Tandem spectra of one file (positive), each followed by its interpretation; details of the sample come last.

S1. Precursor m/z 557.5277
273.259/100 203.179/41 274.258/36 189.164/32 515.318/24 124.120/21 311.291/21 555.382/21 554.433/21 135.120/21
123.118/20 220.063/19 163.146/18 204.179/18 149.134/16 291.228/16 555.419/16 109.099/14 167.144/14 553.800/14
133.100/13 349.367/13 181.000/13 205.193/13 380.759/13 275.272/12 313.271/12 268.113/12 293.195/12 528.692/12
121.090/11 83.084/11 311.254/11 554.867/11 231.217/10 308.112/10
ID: Best ion formula, uncertain: C38H69O2+. Much of the strong signal is not assigned to this ion. Retention time: 9.6 min.

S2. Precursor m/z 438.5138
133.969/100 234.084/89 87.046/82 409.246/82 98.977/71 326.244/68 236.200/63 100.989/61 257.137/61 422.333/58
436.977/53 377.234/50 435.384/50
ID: Reads as inorganic or metal-containing ion. This scan alone may not settle the call. Retention time: 9.8 min.

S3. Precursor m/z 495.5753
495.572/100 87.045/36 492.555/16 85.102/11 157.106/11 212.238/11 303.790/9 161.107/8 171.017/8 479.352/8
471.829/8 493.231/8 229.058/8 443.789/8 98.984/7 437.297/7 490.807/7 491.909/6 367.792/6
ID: By mass alone: 87.045 C4H7O2+, 85.102 C6H13+. No formula scored well. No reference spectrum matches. Retention time: 9.8 min.

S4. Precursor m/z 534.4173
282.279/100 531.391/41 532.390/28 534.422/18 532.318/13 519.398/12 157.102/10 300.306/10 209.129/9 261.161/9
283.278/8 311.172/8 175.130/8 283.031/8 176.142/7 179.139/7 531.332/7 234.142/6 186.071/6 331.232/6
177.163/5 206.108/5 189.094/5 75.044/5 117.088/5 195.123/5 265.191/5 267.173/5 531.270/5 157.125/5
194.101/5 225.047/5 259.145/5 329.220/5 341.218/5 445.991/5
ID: By mass alone: 157.102 C12H13+, 75.044 C3H7O2+. No formula scored well. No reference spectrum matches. Retention time: 9.3 min.

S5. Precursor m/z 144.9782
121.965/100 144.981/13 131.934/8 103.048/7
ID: Reads as inorganic or metal-containing ion. This scan alone may not settle the call. Retention time: 9.5 min.

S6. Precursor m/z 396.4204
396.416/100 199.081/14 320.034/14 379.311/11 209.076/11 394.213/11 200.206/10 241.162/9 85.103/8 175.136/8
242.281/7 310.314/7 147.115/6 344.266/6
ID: Best ion formula, uncertain: C26H54NO+. This scan alone may not settle the call. Retention time: 9.4 min.

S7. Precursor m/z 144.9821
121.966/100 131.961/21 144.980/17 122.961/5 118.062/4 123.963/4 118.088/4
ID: Reads as inorganic or metal-containing ion. Retention time: 9.7 min.

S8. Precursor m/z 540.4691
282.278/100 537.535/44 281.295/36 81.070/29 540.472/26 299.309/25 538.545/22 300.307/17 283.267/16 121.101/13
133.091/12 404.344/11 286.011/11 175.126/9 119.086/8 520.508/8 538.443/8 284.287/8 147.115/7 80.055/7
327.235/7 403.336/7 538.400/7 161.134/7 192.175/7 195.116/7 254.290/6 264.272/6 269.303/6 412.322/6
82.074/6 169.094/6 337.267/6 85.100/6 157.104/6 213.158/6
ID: By mass alone: 121.101 C9H13+, 119.086 C9H11+, 85.100 C6H13+, 81.070 C6H9+. No formula scored well. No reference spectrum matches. Retention time: 9.5 min.

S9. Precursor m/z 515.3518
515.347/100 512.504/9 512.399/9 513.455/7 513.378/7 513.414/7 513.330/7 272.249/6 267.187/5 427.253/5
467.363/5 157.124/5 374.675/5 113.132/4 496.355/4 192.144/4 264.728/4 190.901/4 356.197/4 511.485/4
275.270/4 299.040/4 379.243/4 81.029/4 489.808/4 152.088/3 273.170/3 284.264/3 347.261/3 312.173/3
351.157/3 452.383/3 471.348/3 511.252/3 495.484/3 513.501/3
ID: Best ion formula, uncertain: C28H52O6P+. This scan alone may not settle the call. Retention time: 9.4 min.

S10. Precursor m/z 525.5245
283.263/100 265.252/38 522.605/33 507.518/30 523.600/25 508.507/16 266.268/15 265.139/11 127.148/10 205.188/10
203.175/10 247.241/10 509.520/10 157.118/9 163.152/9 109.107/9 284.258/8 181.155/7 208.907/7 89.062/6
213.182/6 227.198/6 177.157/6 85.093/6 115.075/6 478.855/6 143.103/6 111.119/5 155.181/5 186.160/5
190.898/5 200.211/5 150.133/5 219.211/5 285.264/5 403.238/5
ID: Best ion formula, uncertain: C34H69O3+. Class: Fatty Acyls. Retention time: 9.7 min.
Assigned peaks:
m/z 115.075 C6H11O2+
m/z 127.148 C9H19+
m/z 219.211 C16H27+
m/z 247.241 C18H31+
m/z 265.252 C18H33O+
m/z 283.263 C18H35O2+
Possible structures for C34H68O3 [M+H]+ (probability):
hexadecyl 12-hydroxyoctadecanoate, CCCCCCCCCCCCCCCCOC(=O)CCCCCCCCCCC(O)CCCCCC (6%)
2-hexadecoxyethyl hexadecanoate, CCCCCCCCCCCCCCCCOCCOC(=O)CCCCCCCCCCCCCCC (4%)
none of these (90%)

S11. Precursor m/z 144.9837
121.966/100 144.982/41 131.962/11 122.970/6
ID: Best ion formula, uncertain: C5H2N2NaS+. This scan alone may not settle the call. Much of the strong signal is not assigned to this ion. Retention time: 9.9 min.

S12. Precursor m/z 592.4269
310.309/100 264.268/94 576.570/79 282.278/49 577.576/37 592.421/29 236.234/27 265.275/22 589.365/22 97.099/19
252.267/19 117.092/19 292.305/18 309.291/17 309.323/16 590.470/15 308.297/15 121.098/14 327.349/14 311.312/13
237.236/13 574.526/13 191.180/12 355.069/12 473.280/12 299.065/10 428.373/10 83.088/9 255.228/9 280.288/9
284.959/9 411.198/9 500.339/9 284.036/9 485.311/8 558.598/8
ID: By mass alone: 117.092 C6H13O2+. No formula scored well. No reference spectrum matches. Retention time: 9.4 min.

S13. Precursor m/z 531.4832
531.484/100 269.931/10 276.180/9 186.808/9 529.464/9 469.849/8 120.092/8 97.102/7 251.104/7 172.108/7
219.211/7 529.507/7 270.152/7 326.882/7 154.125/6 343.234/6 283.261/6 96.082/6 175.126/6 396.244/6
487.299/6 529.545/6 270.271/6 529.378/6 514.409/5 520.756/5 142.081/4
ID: Best ion formula, uncertain: C32H64N2NaO2+. This ion alone may not settle the call. Retention time: 9.7 min.

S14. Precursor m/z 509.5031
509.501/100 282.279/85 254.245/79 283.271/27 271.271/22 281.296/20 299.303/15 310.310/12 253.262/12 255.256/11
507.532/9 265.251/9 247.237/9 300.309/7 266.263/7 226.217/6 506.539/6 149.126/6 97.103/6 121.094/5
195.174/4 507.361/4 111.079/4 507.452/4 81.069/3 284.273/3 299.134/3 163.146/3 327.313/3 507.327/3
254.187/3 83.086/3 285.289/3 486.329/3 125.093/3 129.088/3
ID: Best ion formula, uncertain: C32H65N2O2+. This scan alone may not settle the call. Retention time: 9.7 min.
Assigned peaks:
m/z 81.069 C6H9+
m/z 195.174 C13H23O+
m/z 226.217 C14H28NO+
m/z 247.237 C13H31N2O2+
m/z 253.262 C16H33N2+
m/z 265.251 C18H33O+
m/z 281.296 C18H37N2+
m/z 282.279 C18H36NO+
m/z 299.303 C18H39N2O+
m/z 310.310 C20H40NO+ (C12H25NO lost)
m/z 509.501 C32H65N2O2+ precursor
Possible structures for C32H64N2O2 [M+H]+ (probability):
N-[2-(tetradecanoylamino)ethyl]hexadecanamide, CCCCCCCCCCCCCCCC(=O)NCCNC(=O)CCCCCCCCCCCCC (9%)
N-[4-(tetradecanoylamino)butyl]tetradecanamide, CCCCCCCCCCCCCC(=O)NCCCCNC(=O)CCCCCCCCCCCCC (3%)
none of these (88%)

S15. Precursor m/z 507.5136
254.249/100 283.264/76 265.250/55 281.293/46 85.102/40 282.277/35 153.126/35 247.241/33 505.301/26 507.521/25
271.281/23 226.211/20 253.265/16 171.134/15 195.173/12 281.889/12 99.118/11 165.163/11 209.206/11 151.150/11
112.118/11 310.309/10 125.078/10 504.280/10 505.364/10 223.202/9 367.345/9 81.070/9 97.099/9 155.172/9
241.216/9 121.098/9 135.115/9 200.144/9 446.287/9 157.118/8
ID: Best ion formula, uncertain: C34H67O2+. Much of the strong signal is not assigned to this ion. Retention time: 9.7 min.

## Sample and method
MS platform: maXis
Study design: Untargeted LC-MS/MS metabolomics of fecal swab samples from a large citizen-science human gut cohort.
Sample metadata: run type: blank
Title: AmericanGut3K dataset
MassIVE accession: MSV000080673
